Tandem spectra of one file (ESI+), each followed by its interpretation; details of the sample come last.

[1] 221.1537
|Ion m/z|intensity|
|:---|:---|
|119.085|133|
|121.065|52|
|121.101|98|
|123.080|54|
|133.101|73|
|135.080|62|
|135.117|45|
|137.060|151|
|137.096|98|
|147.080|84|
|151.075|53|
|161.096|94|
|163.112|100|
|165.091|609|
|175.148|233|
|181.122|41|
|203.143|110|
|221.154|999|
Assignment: Precursor loses H2O to 203.143, CH2O2 to 175.148, C4H8 to 165.091. Tentatively 2,6-Di-tert-butyl-1,4-benzoquinone, CC(C)(C)C1=CC(=O)C=C(C(C)(C)C)C1=O (C14H20O2, [M+H]+). Estimated probability 0.60. tR 342 s.
Structure candidates for C14H20O2 [M+H]+, most likely first: 2,6-Di-tert-butyl-1,4-benzoquinone, CC(C)(C)C1=CC(=O)C=C(C(C)(C)C)C1=O (60%); CC(C)(C)C1=CC(=O)C(C(C)(C)C)=CC1=O (7%); 2,2,5,7,8-Pentamethyl-6-chromanol, Cc1c(C)c2c(c(C)c1O)CCC(C)(C)O2 (6%); 2,6-di(butan-2-yl)cyclohexa-2,5-diene-1,4-dione, CCC(C)C1=CC(=O)C=C(C(C)CC)C1=O (4%); none of these (23%)

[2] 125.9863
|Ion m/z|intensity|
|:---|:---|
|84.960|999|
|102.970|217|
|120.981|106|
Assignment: Likely calcium adduct ion: CaC3H4NO2+. Estimated probability 0.65. tR 410 s.

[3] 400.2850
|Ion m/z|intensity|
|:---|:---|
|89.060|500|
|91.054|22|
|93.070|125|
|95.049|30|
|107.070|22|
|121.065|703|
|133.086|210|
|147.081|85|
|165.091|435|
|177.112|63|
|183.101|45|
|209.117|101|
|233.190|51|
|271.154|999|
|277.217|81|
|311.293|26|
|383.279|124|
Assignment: By mass alone: 133.086 C6H13O3+, 121.065 C8H9O+, 93.070 C7H9+, 89.060 C4H9O2+. tR 361 s.

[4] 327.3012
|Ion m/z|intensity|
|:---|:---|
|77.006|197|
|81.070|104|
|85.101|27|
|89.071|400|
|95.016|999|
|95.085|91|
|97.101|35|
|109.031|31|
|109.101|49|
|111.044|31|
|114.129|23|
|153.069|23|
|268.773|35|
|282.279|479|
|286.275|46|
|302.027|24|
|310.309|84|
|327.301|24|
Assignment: Precursor loses CH3NO to 282.279. Ion C19H39N2O2+, likely [M+H]+ of C19H38N2O2; structure open. tR 394 s.

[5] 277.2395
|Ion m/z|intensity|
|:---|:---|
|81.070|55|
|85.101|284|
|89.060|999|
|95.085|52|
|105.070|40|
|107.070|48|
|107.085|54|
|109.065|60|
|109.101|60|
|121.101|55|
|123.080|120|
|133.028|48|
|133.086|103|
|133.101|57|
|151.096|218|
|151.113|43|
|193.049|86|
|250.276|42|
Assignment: By mass alone: 85.101 C6H13+. tR 329 s.

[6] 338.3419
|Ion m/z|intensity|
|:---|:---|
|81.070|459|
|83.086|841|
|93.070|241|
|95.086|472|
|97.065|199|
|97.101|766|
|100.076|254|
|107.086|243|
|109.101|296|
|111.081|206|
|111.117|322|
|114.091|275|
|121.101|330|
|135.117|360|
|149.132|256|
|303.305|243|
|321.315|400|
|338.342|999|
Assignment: Precursor loses NH3 to 321.315, H2O + NH3 to 303.305. Ion C22H44NO+, likely [M+H]+ of C22H43NO; structure open. Class: Fatty Acyls. Estimated probability 0.98. tR 424 s.

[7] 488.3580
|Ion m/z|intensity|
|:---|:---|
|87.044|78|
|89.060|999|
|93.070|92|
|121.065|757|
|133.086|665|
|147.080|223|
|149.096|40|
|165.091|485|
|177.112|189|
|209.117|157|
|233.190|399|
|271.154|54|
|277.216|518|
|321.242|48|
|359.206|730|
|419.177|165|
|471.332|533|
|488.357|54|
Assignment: Precursor loses NH3 to 471.332. [M+NH4]+ of C26H46O7, probably CC(C)(C)CC(C)(C)c1ccc(OCCOCCOCCOCCOCCOCCO)cc1. Class: Benzene and substituted derivatives. Estimated probability 0.77. tR 362 s.
Structure candidates for C26H46O7 [M+NH4]+, most likely first: CC(C)(C)CC(C)(C)c1ccc(OCCOCCOCCOCCOCCOCCO)cc1 (77%); none of these (23%)

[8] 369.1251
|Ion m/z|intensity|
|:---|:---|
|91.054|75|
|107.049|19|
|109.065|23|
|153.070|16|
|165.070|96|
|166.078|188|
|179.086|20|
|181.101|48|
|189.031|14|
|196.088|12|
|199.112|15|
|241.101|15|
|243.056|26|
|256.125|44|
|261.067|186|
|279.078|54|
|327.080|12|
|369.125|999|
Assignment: Ion C21H22O4P+, likely [M+H]+ of C21H21O4P; structure open. Class: Organic phosphoric acids and derivatives. Estimated probability 0.98. tR 400 s.
Structure candidates for C21H21O4P [M+H]+, most likely first: Tri-o-tolyl phosphate, Cc1ccccc1OP(=O)(Oc1ccccc1C)Oc1ccccc1C (21%); Tris(4-methylphenyl) phosphate, Cc1ccc(OP(=O)(Oc2ccc(C)cc2)Oc2ccc(C)cc2)cc1 (15%); Tri-m-Tolyl Phosphate, Cc1cccc(OP(=O)(Oc2cccc(C)c2)Oc2cccc(C)c2)c1 (11%); Cc1ccc(OP(=O)(Oc2cccc(C)c2)Oc2cccc(C)c2)cc1 (3%); none of these (50%)

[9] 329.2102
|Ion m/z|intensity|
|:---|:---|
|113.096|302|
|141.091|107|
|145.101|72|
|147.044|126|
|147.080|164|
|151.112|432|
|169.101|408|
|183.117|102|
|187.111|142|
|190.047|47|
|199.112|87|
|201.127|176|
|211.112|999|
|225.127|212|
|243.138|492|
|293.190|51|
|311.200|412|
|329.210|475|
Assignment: Precursor loses H2O to 311.200. Best ion formula, uncertain: C19H30NaO3+. Another ion of the same compound would help confirm this. tR 338 s.

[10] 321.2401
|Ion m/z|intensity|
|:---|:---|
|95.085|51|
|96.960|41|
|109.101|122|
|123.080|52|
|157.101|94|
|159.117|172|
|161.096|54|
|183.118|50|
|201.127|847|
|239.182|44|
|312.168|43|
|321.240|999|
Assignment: Best ion formula, uncertain: C18H34NaO3+. A better scan would help confirm this. tR 364 s.

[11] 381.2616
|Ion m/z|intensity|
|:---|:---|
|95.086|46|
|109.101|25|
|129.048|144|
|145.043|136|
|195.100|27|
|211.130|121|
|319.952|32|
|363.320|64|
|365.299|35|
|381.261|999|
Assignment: By mass alone: 109.101 C8H13+, 95.086 C7H11+. tR 403 s.

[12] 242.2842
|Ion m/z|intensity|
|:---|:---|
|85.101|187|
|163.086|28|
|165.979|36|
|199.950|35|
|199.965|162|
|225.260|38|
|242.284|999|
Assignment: Ion formula C16H36N+; adduct and structure open. tR 372 s.

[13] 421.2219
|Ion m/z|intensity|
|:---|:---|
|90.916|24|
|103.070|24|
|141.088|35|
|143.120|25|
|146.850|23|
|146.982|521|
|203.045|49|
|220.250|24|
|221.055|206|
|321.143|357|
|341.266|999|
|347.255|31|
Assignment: Best ion formula, uncertain: C18H38NaO7S+. A better scan would help confirm this. tR 364 s.

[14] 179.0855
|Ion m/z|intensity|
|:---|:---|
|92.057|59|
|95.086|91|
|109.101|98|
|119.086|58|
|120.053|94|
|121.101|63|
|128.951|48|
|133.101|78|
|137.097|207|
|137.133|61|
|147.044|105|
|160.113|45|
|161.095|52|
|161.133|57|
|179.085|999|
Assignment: Not annotated. tR 355 s.

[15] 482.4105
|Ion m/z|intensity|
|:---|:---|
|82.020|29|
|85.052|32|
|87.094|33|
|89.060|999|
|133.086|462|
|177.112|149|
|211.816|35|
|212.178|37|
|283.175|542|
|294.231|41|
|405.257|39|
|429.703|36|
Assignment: By mass alone: 133.086 C6H13O3+, 89.060 C4H9O2+. tR 411 s.

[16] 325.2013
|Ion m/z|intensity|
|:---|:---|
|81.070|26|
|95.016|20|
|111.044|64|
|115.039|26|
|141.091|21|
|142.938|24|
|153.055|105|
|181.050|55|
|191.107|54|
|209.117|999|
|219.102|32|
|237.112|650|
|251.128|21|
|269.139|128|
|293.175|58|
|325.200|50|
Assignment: Precursor loses C4H8 to 269.139. Ion C18H29O5+, likely [M+H]+ of C18H28O5; structure open. Estimated probability 0.83. tR 337 s.

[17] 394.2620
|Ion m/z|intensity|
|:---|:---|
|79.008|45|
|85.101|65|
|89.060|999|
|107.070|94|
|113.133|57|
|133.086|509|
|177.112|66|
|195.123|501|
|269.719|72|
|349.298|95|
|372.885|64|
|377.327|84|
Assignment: By mass alone: 133.086 C6H13O3+, 113.133 C8H17+, 107.070 C4H11O3+, 89.060 C4H9O2+, 85.101 C6H13+. Formula candidates: C19H40NO5S+ 0.75. The first would be C19H39NO5S as [M+H]+. tR 412 s.

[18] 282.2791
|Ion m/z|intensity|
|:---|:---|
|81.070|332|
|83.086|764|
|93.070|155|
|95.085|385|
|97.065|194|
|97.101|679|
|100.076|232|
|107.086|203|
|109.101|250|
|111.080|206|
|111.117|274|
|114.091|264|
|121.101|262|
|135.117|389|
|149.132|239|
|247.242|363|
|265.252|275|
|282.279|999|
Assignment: Precursor loses NH3 to 265.252, H2O + NH3 to 247.242. A weak lead: FA 18:1 amide, C18H35NO, [M+H]+. Estimated probability 0.52. tR 349 s.

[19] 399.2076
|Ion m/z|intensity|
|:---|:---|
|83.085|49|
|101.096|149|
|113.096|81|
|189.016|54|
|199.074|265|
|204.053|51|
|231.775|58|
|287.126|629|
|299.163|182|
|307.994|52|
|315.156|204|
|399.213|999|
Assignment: By mass alone: 113.096 C7H13O+, 101.096 C6H13O+, 83.085 C6H11+. tR 410 s.

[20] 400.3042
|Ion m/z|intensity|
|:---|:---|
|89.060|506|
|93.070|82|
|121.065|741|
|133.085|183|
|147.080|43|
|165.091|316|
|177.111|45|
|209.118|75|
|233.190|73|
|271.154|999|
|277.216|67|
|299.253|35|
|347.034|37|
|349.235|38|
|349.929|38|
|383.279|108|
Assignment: [M+NH4]+ of C22H38O5, probably Triton X-45(n=4), CC(C)(C)CC(C)(C)c1ccc(OCCOCCOCCOCCO)cc1. Class: Benzene and substituted derivatives. Estimated probability 0.79. tR 363 s.
Structure candidates for C22H38O5 [M+NH4]+, most likely first: Triton X-45(n=4), CC(C)(C)CC(C)(C)c1ccc(OCCOCCOCCOCCO)cc1 (79%); none of these (21%)

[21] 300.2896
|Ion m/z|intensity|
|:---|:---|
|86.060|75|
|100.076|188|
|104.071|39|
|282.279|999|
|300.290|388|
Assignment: Precursor loses H2O to 282.279. A weak lead: SPB 18:1;O2, C18H37NO2, [M+H]+. Estimated probability 0.59. tR 326 s.

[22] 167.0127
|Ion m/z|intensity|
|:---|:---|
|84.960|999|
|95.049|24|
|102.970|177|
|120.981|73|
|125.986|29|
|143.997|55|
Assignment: Likely calcium adduct ion: CaC5H7N2O2+. Estimated probability 0.89. tR 353 s.

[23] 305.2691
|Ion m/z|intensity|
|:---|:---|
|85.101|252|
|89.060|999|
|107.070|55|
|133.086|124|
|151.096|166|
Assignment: Tentatively 2-[2-(2-undecoxyethoxy)ethoxy]ethanol, CCCCCCCCCCCOCCOCCOCCO or a related isomer (C17H36O4, [M+H]+). Class: Organooxygen compounds. Estimated probability 0.59. tR 376 s.
Structure candidates for C17H36O4 [M+H]+, most likely first: 2-[2-(2-undecoxyethoxy)ethoxy]ethanol, CCCCCCCCCCCOCCOCCOCCO (59%); 2-[2-[2-(8-methyldecoxy)ethoxy]ethoxy]ethanol, CCC(C)CCCCCCCOCCOCCOCCO (3%); none of these (38%)

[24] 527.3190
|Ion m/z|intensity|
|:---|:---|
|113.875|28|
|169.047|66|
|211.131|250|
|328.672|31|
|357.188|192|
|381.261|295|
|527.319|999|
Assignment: Precursor loses C6H10O4 to 381.261. Likely Rha-C10-C10, CCCCCCCC(CC(=O)O)OC(=O)CC(CCCCCCC)OC1OC(C)C(O)C(O)C1O or a close isomer (C26H48O9, [M+Na]+). Class: Fatty Acyls. Estimated probability 0.79. tR 379 s.
Structure candidates for C26H48O9 [M+Na]+, most likely first: Rha-C10-C10, CCCCCCCC(CC(=O)O)OC(=O)CC(CCCCCCC)OC1OC(C)C(O)C(O)C1O (79%); none of these (21%)

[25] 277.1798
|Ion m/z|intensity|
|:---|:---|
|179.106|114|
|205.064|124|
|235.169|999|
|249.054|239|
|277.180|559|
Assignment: Precursor loses C2H2O to 235.169. Best ion formula, uncertain: C17H25O3+. This spectrum alone may not be enough to confirm it. Estimated probability 0.77. tR 365 s.

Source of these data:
Acquired on: Q Exactive
This injection: run type: blank
Title: Homechem LCMS data
